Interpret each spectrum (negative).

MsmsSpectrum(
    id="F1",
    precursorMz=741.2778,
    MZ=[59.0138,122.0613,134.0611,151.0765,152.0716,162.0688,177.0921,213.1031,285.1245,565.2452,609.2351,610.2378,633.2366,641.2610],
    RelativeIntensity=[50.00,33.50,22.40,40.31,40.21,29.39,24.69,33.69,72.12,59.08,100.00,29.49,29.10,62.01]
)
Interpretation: Mass differences fit C5H8O4 to 609.2351, C6H8O6 to 565.2452. By mass alone: 152.0716 C8H10NO2-, 122.0613 C7H8NO-, 59.0138 C2H3O2-. CE 27.5.

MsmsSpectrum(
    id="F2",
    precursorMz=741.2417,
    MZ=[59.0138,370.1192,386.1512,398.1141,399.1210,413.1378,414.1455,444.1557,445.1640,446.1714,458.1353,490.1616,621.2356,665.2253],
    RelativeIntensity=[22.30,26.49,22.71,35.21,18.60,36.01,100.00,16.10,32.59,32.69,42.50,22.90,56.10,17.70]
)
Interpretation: By mass alone: 59.0138 C2H3O2-. CE 27.5.

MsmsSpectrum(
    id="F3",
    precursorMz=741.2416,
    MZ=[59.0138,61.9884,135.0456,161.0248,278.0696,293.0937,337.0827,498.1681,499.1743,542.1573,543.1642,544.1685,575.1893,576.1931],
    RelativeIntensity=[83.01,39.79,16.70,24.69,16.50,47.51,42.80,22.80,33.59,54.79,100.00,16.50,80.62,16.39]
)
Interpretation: By mass alone: 59.0138 C2H3O2-. Tentative formulas, best first: C38H37N4O12- 0.13. CE 27.5.

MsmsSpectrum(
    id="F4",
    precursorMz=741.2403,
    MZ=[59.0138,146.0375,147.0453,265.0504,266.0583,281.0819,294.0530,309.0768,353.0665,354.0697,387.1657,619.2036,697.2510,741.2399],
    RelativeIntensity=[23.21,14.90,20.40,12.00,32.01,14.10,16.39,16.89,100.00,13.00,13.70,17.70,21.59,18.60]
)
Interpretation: Mass differences fit CO2 to 697.2510. By mass alone: 59.0138 C2H3O2-. CE 27.5.

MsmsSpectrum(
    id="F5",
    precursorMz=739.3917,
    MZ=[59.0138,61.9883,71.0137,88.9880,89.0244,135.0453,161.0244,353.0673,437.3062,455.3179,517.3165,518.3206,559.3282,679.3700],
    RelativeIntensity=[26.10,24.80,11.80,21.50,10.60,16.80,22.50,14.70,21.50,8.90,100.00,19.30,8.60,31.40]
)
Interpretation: Ion formula C38H59O14-; adduct and structure open. CE 27.5.

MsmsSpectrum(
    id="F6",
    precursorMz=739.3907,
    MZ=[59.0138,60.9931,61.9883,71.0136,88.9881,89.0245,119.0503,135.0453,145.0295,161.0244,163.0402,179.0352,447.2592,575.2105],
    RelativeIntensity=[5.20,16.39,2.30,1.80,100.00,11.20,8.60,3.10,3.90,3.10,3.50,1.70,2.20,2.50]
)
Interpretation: Tentative composition C38H59O14-. CE 27.5.

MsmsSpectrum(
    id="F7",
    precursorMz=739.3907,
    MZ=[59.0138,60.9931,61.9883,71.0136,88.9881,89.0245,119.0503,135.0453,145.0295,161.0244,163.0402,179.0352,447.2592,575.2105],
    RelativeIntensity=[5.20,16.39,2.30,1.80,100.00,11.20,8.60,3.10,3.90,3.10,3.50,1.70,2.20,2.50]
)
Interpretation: Tentative composition C38H59O14-. CE 27.5.

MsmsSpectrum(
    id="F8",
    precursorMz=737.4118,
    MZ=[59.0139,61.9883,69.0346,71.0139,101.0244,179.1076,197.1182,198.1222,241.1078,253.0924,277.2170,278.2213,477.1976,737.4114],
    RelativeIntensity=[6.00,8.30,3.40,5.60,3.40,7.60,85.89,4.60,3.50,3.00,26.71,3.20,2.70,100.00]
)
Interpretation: C39H61O13-; most likely C39H62O13 as [M-H]-. No structure assigned. CE 27.5.

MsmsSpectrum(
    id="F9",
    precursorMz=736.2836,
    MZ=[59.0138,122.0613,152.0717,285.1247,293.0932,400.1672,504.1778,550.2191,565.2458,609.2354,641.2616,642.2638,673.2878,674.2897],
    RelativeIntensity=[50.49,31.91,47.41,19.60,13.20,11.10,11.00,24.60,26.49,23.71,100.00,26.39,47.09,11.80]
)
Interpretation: By mass alone: 152.0717 C8H10NO2-, 122.0613 C7H8NO-, 59.0138 C2H3O2-. CE 27.5.

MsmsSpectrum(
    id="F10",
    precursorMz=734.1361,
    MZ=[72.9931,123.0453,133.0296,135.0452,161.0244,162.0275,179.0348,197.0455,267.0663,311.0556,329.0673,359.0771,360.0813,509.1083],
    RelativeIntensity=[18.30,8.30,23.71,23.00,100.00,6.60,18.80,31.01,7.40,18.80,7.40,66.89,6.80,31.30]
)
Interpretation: By mass alone: 123.0453 C7H7O2-, 72.9931 C2HO3-. CE 27.5.

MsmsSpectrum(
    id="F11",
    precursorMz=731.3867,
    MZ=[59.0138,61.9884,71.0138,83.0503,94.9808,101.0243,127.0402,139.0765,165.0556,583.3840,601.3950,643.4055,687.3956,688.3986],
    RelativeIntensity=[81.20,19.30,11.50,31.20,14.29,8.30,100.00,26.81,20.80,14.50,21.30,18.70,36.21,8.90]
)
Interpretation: Tentative composition C36H59O15-. CE 27.5.

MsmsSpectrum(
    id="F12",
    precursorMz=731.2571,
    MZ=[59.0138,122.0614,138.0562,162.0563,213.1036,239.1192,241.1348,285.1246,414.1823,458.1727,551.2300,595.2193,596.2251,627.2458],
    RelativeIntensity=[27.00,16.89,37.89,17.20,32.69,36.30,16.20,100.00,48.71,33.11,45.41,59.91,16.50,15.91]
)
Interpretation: By mass alone: 138.0562 C7H8NO2-, 122.0614 C7H8NO-, 59.0138 C2H3O2-. Tentative formulas, best first: C37H39N4O12- 0.11. CE 27.5.

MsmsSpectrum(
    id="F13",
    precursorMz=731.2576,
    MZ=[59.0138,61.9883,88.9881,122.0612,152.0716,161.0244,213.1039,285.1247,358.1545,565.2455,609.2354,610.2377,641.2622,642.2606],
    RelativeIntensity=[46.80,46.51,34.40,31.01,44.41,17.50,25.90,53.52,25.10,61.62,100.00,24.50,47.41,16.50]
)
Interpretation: By mass alone: 152.0716 C8H10NO2-, 122.0612 C7H8NO-, 59.0138 C2H3O2-. CE 27.5.

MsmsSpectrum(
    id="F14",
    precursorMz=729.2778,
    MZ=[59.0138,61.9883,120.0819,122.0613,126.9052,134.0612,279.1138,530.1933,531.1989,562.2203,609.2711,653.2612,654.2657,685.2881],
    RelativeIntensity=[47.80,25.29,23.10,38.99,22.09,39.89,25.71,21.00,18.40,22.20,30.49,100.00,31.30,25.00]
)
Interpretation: Mass differences fit CO2 to 685.2881. Ion formula C38H41N4O11-; adduct and structure open. Likely class: Tetrapyrroles and derivatives. CE 27.5.

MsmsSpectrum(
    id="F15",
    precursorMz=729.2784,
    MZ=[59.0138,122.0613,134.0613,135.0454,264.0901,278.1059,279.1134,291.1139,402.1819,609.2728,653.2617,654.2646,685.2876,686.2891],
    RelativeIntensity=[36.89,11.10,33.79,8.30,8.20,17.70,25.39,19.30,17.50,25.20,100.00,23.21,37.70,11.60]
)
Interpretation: C38H41N4O11-; most likely C38H42N4O11 as [M-H]-. No structure assigned. Likely class: Tetrapyrroles and derivatives. CE 27.5.
Structure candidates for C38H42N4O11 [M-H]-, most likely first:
  0.09 C=CC1=C(C)C(Cc2[nH]c(C3c4[nH]c(Cc5[nH]c(C=O)c(C)c5CCOC(=O)CC(=O)O)c(C)c4C(=O)C3C(=O)OC)c(CCC(=O)O)c2C)NC1=O (in silico)
  0.04 COC(=O)C1C(=O)c2c([nH]c(Cc3[nH]c(C=O)c(C)c3CCOC(C)=O)c2C)C1c1[nH]c(CC2NC(=O)C(C=CC(=O)O)=C2C)c(C)c1CCC(=O)O (in silico)
  0.87 not listed

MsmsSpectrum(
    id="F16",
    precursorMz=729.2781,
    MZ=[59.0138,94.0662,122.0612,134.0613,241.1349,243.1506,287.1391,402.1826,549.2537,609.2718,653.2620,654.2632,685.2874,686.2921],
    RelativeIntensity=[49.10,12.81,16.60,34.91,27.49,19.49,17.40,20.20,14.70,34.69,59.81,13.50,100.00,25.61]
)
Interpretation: By mass alone: 122.0612 C7H8NO-, 94.0662 C6H8N-, 59.0138 C2H3O2-. CE 27.5.

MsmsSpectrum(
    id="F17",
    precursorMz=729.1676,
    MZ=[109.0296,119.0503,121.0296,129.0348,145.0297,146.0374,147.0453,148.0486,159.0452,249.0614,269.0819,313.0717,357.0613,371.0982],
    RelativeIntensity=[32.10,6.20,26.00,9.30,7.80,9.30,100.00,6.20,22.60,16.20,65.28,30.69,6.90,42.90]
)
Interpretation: Tentative composition C34H33O18-. CE 27.5.

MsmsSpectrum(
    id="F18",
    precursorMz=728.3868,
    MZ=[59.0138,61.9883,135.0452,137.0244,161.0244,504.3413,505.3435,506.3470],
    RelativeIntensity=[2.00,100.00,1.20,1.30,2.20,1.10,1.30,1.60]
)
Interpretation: Tentative formulas, best first: C36H58NO14- 0.77. CE 27.5.

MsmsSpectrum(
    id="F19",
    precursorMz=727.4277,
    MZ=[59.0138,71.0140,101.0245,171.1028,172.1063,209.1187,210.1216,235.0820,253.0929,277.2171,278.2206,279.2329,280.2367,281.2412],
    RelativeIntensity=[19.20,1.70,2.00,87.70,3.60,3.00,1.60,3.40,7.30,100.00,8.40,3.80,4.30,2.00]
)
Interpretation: C38H63O13-; most likely C38H64O13 as [M-H]-. No structure assigned. CE 27.5.

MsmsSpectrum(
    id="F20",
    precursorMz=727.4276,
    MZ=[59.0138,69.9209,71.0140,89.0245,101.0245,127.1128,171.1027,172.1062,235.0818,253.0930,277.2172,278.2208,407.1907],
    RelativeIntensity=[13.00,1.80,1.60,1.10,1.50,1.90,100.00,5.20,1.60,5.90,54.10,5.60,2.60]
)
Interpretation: By mass alone: 171.1027 C9H15O3-, 59.0138 C2H3O2-. CE 27.5.

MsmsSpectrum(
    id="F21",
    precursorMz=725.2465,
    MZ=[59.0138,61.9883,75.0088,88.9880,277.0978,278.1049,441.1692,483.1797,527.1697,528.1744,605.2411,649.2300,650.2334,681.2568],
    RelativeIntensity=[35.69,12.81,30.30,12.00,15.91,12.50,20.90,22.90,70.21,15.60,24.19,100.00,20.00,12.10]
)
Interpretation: Mass differences fit CO2 to 681.2568. By mass alone: 75.0088 C2H3O3-, 59.0138 C2H3O2-. CE 27.5.

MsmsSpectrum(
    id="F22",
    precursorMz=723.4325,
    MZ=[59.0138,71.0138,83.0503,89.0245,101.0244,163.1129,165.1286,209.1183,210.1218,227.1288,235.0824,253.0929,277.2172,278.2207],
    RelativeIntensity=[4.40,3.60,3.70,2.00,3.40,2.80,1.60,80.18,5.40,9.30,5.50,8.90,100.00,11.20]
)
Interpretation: Tentative formulas, best first: C39H63O12- 0.90. CE 27.5.

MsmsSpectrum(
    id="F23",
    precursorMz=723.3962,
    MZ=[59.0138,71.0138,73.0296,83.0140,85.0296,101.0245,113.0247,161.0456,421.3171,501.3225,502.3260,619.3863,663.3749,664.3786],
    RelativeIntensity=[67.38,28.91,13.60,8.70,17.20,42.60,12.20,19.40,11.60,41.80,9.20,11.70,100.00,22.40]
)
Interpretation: Mass differences fit C2H4O2 to 663.3749. Tentative composition C38H59O13-. CE 27.5.

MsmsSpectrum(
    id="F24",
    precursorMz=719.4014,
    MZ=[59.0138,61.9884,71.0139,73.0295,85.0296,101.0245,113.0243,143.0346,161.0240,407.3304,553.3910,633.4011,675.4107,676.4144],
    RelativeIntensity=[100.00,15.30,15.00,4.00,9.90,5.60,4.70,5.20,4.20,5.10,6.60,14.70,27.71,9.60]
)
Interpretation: Mass differences fit C3H2O3 to 633.4011. Tentative composition C39H59O12-. CE 27.5.

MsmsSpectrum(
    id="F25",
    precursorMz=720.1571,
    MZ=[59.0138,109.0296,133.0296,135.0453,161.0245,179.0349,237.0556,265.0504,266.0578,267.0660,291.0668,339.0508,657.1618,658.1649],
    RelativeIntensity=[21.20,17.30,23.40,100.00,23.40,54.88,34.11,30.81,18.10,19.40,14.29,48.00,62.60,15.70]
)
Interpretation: By mass alone: 109.0296 C6H5O2-, 59.0138 C2H3O2-. CE 27.5.

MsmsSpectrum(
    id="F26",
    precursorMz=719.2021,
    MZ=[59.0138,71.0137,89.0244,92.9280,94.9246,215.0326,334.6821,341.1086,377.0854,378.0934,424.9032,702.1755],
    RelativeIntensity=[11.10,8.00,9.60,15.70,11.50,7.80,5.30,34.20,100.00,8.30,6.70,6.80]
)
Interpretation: By mass alone: 89.0244 C3H5O3-, 71.0137 C3H3O2-, 59.0138 C2H3O2-. CE 27.5.

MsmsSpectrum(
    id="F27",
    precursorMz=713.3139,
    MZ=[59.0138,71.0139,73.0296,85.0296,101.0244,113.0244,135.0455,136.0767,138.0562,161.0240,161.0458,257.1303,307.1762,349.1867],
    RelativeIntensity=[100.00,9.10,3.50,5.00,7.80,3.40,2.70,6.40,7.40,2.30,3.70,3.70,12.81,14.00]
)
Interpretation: By mass alone: 101.0244 C4H5O3-, 71.0139 C3H3O2-, 59.0138 C2H3O2-. Tentative formulas, best first: C33H49N2O15- 0.31. CE 27.5.

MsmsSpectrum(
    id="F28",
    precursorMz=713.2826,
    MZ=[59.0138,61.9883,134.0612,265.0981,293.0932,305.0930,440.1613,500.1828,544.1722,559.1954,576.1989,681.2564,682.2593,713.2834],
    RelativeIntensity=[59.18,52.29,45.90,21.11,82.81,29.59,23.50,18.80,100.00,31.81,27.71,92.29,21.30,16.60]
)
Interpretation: Mass differences fit CH4O to 681.2564. By mass alone: 134.0612 C8H8NO-, 59.0138 C2H3O2-. CE 27.5.

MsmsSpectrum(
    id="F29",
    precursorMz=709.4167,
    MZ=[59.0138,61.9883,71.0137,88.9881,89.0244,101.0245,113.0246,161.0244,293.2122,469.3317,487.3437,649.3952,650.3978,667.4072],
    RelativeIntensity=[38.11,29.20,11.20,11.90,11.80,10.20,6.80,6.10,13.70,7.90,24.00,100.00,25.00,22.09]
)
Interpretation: Mass differences fit C2H2O to 667.4072. Ion formula C38H61O12-; adduct and structure open. CE 27.5.

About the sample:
Study organism: Perilla frutescens
Mass spectrometer: Q Exactive
Data set: Reference metabolome of Perilla frutescens, several tissues, redundant spectra removed
